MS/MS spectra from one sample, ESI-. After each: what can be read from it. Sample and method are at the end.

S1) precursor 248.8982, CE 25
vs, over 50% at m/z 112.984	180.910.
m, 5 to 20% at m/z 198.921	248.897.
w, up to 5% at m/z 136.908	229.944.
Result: Reads as inorganic or metal-containing ion. The spectrum may be mixed. Elutes at 0.1 min.

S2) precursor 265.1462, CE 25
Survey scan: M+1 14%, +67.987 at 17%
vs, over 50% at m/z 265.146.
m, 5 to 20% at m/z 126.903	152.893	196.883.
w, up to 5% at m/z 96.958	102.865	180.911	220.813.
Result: Reads as inorganic or metal-containing ion. Elutes at 0.2 min.

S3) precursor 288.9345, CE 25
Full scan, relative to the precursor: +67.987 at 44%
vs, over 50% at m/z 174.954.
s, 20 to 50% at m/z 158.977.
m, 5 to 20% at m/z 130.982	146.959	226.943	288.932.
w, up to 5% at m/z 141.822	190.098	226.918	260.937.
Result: Reads as inorganic or metal-containing ion. Elutes at 0.1 min.

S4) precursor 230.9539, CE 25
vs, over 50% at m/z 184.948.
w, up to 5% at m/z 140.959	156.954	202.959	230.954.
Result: Reads as inorganic or metal-containing ion. Elutes at 0.3 min.

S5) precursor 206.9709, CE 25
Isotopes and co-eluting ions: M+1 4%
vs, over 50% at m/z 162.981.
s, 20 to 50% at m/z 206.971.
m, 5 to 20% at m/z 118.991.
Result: Reads as inorganic or metal-containing ion. A better scan would help confirm this. Elutes at 0.2 min.

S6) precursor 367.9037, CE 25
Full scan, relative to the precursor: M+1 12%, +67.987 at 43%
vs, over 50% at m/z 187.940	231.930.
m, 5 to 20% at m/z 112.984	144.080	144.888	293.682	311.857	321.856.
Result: Reads as inorganic or metal-containing ion. Elutes at 0.3 min.

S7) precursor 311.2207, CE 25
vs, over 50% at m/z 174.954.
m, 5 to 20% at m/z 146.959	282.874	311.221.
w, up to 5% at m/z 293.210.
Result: Tentative composition C18H31O4-. A better scan would help confirm this. Some main peaks are unassigned, so the spectrum may be mixed. The spectrum may be mixed. Elutes at 0.1 min.

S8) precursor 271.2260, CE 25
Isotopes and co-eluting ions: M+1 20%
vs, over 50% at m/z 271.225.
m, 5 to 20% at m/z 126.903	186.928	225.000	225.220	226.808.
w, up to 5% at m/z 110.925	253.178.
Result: Tentative composition C16H31O3-. Elutes at 0.1 min.

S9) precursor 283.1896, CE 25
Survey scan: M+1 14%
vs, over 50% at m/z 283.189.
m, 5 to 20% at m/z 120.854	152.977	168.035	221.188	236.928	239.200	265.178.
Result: Tentative composition C16H27O4-. Elutes at 0.2 min.

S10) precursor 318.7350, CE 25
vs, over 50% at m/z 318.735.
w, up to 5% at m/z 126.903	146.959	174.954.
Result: Reads as inorganic or metal-containing ion. A better scan would help confirm this. Elutes at 0.2 min.

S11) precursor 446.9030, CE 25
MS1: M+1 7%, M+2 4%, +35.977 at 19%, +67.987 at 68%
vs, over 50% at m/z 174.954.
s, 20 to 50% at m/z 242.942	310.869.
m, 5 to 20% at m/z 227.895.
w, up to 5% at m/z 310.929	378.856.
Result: Reads as inorganic or metal-containing ion. Elutes at 0.2 min.

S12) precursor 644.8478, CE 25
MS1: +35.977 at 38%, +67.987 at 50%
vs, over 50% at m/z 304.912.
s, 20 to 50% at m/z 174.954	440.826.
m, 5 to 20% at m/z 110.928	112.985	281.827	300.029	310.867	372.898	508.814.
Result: Reads as inorganic or metal-containing ion. Elutes at 0.1 min.

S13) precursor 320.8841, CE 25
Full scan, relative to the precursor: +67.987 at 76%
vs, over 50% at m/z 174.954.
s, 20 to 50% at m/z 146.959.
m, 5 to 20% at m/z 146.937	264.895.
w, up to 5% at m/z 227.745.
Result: Reads as inorganic or metal-containing ion. Elutes at 0.2 min.

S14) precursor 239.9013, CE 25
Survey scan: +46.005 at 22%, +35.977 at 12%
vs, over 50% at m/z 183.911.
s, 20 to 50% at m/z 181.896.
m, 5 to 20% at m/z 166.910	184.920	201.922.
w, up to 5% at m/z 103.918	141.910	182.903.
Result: Reads as inorganic or metal-containing ion. Elutes at 0.2 min.

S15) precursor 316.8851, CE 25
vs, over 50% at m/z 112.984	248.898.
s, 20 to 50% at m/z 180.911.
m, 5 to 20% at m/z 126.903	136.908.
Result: Reads as inorganic or metal-containing ion. The spectrum may be mixed. Elutes at 0.1 min.

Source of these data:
Source: Mus musculus
Instrument: Thermo Q Exactive Plus Orbitrap
Preparation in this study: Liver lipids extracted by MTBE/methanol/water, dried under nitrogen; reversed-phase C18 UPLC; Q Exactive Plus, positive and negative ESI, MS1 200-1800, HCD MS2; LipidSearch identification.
Sample metadata: material: liver; method: negative mode, reversed phase C18; genotype: LBP overexpression knock-in (LBP KI/KI); time: 16 weeks; treatment: high-fat diet
Title: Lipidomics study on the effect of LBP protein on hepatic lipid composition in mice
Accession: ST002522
